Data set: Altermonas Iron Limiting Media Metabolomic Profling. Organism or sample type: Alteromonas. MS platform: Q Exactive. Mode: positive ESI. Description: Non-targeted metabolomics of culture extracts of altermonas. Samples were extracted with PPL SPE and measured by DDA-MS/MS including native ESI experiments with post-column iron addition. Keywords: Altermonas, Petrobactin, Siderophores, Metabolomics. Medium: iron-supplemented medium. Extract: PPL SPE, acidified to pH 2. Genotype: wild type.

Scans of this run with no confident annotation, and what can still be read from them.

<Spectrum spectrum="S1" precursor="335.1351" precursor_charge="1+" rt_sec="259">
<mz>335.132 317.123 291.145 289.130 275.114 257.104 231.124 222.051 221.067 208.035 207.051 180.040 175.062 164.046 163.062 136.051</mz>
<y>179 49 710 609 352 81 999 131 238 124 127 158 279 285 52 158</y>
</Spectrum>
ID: Tentative composition C15H19N4O5+. Confidence 0.63.
Annotated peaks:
  136.051: C6H6N3O+ loss of C9H13NO4
  163.062: C7H7N4O+ loss of C8H12O4
  164.046: C7H6N3O2+ loss of C8H13NO3
  175.062: C8H7N4O+ loss of C7H12O4
  180.040: C7H6N3O3+ loss of C8H13NO2
  207.051: C8H7N4O3+ loss of C7H12O2
  208.035: C8H6N3O4+ loss of C7H13NO
  221.067: C9H9N4O3+ loss of C6H10O2
  222.051: C9H8N3O4+ loss of C6H11NO
  257.104: C13H13N4O2+ loss of C2H6O3
  275.114: C13H15N4O3+ loss of C2H4O2
  289.130: C14H17N4O3+ loss of CH2O2
  291.145: C14H19N4O3+ loss of CO2

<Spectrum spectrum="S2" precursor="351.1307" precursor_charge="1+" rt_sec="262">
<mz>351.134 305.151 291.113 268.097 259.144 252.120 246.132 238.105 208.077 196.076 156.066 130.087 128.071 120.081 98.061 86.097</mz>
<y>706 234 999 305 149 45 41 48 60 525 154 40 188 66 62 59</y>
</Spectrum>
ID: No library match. No confident formula. Low-mass fragments fit 156.066 C7H10NO3+, 128.071 C6H10NO2+, 120.081 C8H10N+, 98.061 C5H8NO+, 86.097 C5H12N+.

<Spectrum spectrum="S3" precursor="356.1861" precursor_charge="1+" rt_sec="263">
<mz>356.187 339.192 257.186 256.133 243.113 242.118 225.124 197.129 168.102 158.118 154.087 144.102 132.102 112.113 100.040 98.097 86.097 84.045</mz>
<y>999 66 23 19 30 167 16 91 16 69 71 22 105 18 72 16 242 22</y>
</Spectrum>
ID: Tentative composition C21H26NO4+. Confidence 0.72.
Annotated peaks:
  84.045: C4H6NO+
  86.097: C5H12N+
  98.097: C6H12N+
  100.040: C4H6NO2+
  112.113: C7H14N+
  132.102: C6H14NO2+
  144.102: C7H14NO2+
  154.087: C8H12NO2+
  158.118: C8H16NO2+ loss of C13H10O2
  168.102: C9H14NO2+ loss of C12H12O2
  242.118: C15H16NO2+ loss of C6H10O2
  256.133: C16H18NO2+ loss of C5H8O2
  356.187: C21H26NO4+ precursor

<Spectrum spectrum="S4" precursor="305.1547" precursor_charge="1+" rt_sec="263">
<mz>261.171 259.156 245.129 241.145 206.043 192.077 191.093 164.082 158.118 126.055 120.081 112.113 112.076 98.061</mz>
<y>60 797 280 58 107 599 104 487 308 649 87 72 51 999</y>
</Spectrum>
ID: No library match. No confident formula. Low-mass fragments fit 158.118 C8H16NO2+, 126.055 C6H8NO2+, 120.081 C8H10N+, 112.113 C7H14N+, 112.076 C6H10NO+, 98.061 C5H8NO+.

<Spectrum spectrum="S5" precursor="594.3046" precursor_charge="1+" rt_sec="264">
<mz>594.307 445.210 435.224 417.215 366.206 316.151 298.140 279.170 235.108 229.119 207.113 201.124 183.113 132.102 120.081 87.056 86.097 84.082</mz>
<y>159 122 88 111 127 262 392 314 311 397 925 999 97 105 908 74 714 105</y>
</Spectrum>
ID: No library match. No confident formula. Low-mass fragments fit 132.102 C6H14NO2+, 120.081 C8H10N+, 87.056 C3H7N2O+, 86.097 C5H12N+, 84.082 C5H10N+. Commonly read as 120.081 (phenylalanine immonium), 86.097 (leucine or isoleucine immonium), though other structures fit.

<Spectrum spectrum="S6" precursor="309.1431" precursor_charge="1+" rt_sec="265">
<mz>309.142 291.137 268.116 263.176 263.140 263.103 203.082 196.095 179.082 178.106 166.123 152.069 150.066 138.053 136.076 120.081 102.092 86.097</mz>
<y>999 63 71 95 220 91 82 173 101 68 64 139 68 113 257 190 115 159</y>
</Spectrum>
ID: Tentative composition C13H22N2NaO5+. Another ion of the same compound would help confirm this. Confidence 0.75.
Annotated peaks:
  86.097: C5H12N+
  102.092: C5H12NO+
  120.081: C8H10N+ loss of C5H12NNaO5
  136.076: C8H10NO+ loss of C5H12NNaO4
  138.053: C5H9NNaO2+ loss of C8H13NO3
  152.069: C6H11NNaO2+ loss of C7H11NO3
  166.123: C10H16NO+ loss of C3H6NNaO4
  179.082: C9H11N2O2+ loss of C4H11NaO3
  196.095: C8H15NNaO3+ loss of C5H7NO2
  203.082: C11H11N2O2+ loss of C2H11NaO3
  268.116: C11H19NNaO5+ loss of C2H3N
  309.142: C13H22N2NaO5+ precursor

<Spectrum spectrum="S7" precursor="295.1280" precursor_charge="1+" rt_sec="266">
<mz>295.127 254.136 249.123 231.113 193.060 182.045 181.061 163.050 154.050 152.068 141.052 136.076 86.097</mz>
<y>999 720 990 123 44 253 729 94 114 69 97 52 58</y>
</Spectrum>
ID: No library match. No confident formula. Precursor loses CH2O2 to 249.123, CH2O2 + H2O to 231.113. Low-mass fragments fit 136.076 C8H10NO+, 86.097 C5H12N+.

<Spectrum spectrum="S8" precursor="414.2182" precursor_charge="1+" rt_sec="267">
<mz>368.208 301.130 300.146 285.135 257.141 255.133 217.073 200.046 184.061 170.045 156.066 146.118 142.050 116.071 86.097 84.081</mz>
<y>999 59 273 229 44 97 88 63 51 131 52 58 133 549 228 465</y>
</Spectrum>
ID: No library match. No confident formula. Low-mass fragments fit 156.066 C7H10NO3+, 146.118 C7H16NO2+, 142.050 C6H8NO3+, 116.071 C5H10NO2+, 86.097 C5H12N+, 84.081 C5H10N+. Commonly read as 86.097 (leucine or isoleucine immonium), 84.081 (lysine or pipecolate immonium), though other structures fit.

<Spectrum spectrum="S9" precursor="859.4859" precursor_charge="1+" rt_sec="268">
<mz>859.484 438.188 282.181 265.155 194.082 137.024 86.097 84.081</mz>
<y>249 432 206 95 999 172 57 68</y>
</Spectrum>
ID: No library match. No confident formula. Low-mass fragments fit 86.097 C5H12N+, 84.081 C5H10N+.

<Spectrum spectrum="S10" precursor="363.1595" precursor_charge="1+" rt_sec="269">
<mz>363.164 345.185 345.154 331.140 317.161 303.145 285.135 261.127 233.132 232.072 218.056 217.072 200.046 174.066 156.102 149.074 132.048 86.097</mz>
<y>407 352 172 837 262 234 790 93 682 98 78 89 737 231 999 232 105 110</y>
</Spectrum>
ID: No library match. No confident formula. Low-mass fragments fit 86.097 C5H12N+.

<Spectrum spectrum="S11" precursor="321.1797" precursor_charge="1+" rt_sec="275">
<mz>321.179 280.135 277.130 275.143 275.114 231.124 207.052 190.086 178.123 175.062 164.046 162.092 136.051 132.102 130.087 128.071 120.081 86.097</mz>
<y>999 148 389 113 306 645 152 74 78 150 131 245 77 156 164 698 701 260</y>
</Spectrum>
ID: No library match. No confident formula. Low-mass fragments fit 132.102 C6H14NO2+, 130.087 C6H12NO2+, 128.071 C6H10NO2+, 120.081 C8H10N+, 86.097 C5H12N+. Commonly read as 120.081 (phenylalanine immonium), 86.097 (leucine or isoleucine immonium), though other structures fit.

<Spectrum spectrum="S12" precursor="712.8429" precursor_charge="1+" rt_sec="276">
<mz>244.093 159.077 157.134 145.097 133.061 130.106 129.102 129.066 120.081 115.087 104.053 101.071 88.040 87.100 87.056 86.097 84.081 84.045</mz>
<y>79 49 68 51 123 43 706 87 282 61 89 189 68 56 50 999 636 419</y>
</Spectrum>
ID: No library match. No confident formula. Low-mass fragments fit 145.097 C6H13N2O2+, 129.102 C6H13N2O+, 129.066 C5H9N2O2+, 120.081 C8H10N+, 115.087 C5H11N2O+, 101.071 C4H9N2O+, 88.040 C3H6NO2+, 86.097 C5H12N+, 84.081 C5H10N+, 84.045 C4H6NO+. Commonly read as 120.081 (phenylalanine immonium), 86.097 (leucine or isoleucine immonium), 84.081 (lysine or pipecolate immonium), though other structures fit.

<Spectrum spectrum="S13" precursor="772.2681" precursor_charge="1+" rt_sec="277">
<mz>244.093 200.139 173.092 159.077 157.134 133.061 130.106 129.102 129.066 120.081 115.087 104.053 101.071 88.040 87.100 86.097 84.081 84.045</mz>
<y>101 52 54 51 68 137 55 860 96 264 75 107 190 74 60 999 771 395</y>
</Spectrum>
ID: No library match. No confident formula. Low-mass fragments fit 173.092 C7H13N2O3+, 159.077 C6H11N2O3+, 129.102 C6H13N2O+, 129.066 C5H9N2O2+, 120.081 C8H10N+, 115.087 C5H11N2O+, 101.071 C4H9N2O+, 88.040 C3H6NO2+, 86.097 C5H12N+, 84.081 C5H10N+, 84.045 C4H6NO+. Commonly read as 120.081 (phenylalanine immonium), 86.097 (leucine or isoleucine immonium), 84.081 (lysine or pipecolate immonium), though other structures fit.

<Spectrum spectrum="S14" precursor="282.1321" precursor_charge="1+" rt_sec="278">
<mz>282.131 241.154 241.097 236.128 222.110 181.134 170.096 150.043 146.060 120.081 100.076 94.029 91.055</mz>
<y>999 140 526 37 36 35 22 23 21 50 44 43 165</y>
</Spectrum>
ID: Composition C12H21NNaO5+; not identified further. Another ion of the same compound would help confirm this.

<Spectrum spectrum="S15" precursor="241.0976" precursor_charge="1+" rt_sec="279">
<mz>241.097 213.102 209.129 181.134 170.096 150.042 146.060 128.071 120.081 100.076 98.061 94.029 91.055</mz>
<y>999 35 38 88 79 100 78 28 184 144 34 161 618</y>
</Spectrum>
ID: Likely formula C14H12N2O2 ([M+H]+, ion C14H13N2O2+). Confidence 0.81.
Structure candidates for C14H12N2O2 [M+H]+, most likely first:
  11% 3-benzyl-2,3-dihydropyrrolo[1,2-a]pyrazine-1,4-dione, O=C1NC(Cc2ccccc2)C(=O)n2cccc21 (in silico)
  89% not listed
Annotated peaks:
  91.055: C7H7+ loss of C7H6N2O2
  94.029: C5H4NO+ loss of C9H9NO
  98.061: C5H8NO+ loss of C9H5NO
  120.081: C8H10N+ loss of C6H3NO2
  146.060: C9H8NO+ loss of C5H5NO
  150.042: C7H6N2O2+•
  170.096: C12H12N+ loss of C2HNO2
  213.102: C13H13N2O+ loss of CO
  241.097: C14H13N2O2+ precursor

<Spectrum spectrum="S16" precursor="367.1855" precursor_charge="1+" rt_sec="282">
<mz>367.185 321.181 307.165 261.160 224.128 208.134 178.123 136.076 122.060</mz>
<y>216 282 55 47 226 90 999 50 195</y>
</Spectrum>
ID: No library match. Candidate ion formulas, none certain: C18H27N2O6+ (score 0.67, explains 88%). Top candidate: [M+H]+ of C18H26N2O6. If C18H27N2O6+: fragment formulas: 321.181 C17H25N2O4+, 307.165 C16H23N2O4+, 261.160 C15H21N2O2+, 224.128 C12H18NO3+, 208.134 C12H18NO2+, 178.123 C11H16NO+, 136.076 C8H10NO+, 122.060 C7H8NO+. Precursor loses CH2O2 to 321.181.

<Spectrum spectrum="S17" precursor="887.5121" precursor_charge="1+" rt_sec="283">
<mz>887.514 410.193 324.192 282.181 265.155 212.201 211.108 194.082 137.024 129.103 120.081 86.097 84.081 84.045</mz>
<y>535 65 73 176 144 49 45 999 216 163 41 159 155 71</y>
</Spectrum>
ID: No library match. No confident formula. Low-mass fragments fit 129.103 C6H13N2O+, 86.097 C5H12N+, 84.081 C5H10N+, 84.045 C4H6NO+. Commonly read as 86.097 (leucine or isoleucine immonium), 84.081 (lysine or pipecolate immonium), though other structures fit.

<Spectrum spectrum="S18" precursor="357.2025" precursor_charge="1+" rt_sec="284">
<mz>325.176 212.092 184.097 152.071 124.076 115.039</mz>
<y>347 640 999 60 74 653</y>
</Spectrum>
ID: Likely formula C17H28N2O6 ([M+H]+, ion C17H29N2O6+). Class: Carboxylic acids and derivatives. Confidence 0.81.
Annotated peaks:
  115.039: C5H7O3+
  124.076: C7H10NO+
  152.071: C8H10NO2+
  184.097: C9H14NO3+ loss of C8H15NO3
  212.092: C10H14NO4+ loss of C7H15NO2
  325.176: C16H25N2O5+ loss of CH4O

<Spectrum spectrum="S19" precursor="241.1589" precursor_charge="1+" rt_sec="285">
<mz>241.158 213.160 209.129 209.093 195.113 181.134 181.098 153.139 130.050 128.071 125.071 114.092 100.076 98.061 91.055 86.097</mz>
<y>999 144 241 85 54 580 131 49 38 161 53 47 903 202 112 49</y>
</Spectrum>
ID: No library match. No confident formula. Low-mass fragments fit 91.055 C7H7+.

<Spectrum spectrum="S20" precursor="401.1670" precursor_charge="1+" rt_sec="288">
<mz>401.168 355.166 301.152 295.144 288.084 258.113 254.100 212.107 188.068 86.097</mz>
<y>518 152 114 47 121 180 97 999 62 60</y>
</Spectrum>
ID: Tentative composition C19H26N2NaO6+. Another ion of the same compound would help confirm this. Confidence 0.62.
Annotated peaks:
  86.097: C5H12N+
  188.068: C9H11NNaO2+
  212.107: C14H14NO+ loss of C5H12NNaO5
  254.100: C10H17NNaO5+ loss of C9H9NO
  258.113: C15H16NO3+ loss of C4H10NNaO3
  288.084: C13H15NNaO5+ loss of C6H11NO
  295.144: C18H19N2O2+ loss of CH7NaO4
  301.152: C15H22N2NaO3+ loss of C4H4O3
  401.168: C19H26N2NaO6+ precursor

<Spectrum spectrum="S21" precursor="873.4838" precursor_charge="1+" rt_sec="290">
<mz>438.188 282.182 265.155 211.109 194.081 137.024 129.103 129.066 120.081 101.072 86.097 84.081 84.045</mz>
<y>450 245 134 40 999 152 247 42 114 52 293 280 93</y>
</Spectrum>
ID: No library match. No confident formula. Low-mass fragments fit 129.103 C6H13N2O+, 120.081 C8H10N+, 101.072 C4H9N2O+, 86.097 C5H12N+, 84.081 C5H10N+, 84.045 C4H6NO+. Commonly read as 86.097 (leucine or isoleucine immonium), 84.081 (lysine or pipecolate immonium), though other structures fit.

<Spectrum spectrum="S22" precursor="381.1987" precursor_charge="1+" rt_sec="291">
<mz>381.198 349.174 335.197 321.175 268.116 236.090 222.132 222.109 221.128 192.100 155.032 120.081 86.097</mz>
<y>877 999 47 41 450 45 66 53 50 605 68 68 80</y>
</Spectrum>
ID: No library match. Candidate ion formulas, none certain: C14H29N4O8+ (score 0.13, explains 89%). Precursor loses CH4O to 349.174. Low-mass fragments fit 120.081 C8H10N+, 86.097 C5H12N+.

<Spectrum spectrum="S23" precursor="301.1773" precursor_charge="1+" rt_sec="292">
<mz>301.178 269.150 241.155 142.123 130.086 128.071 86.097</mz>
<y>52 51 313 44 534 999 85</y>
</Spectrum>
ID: Tentative composition C14H25N2O5+. Confidence 0.64.
Annotated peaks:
  86.097: C5H12N+
  128.071: C6H10NO2+ loss of C8H15NO3
  130.086: C6H12NO2+ loss of C8H13NO3
  142.123: C8H16NO+ loss of C6H9NO4
  241.155: C12H21N2O3+ loss of C2H4O2
  269.150: C13H21N2O4+ loss of CH4O
  301.178: C14H25N2O5+ precursor

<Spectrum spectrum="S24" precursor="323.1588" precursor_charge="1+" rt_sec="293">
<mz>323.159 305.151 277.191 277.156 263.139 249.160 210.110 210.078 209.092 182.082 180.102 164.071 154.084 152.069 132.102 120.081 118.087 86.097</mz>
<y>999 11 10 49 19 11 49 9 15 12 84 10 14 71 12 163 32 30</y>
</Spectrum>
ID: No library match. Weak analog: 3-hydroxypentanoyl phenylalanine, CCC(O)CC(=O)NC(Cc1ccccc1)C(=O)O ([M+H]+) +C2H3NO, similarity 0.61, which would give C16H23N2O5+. Candidate ion formulas, none certain: C14H24N2NaO5+ (score 0.09, explains 80%). Low-mass fragments fit 132.102 C6H14NO2+, 120.081 C8H10N+, 118.087 C5H12NO2+, 86.097 C5H12N+. Commonly read as 120.081 (phenylalanine immonium), 86.097 (leucine or isoleucine immonium), though other structures fit.

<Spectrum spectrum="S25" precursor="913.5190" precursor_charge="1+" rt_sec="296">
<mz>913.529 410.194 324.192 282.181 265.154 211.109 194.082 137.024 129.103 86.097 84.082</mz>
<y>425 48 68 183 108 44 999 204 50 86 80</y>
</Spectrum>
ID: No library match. No confident formula. Low-mass fragments fit 86.097 C5H12N+, 84.082 C5H10N+.
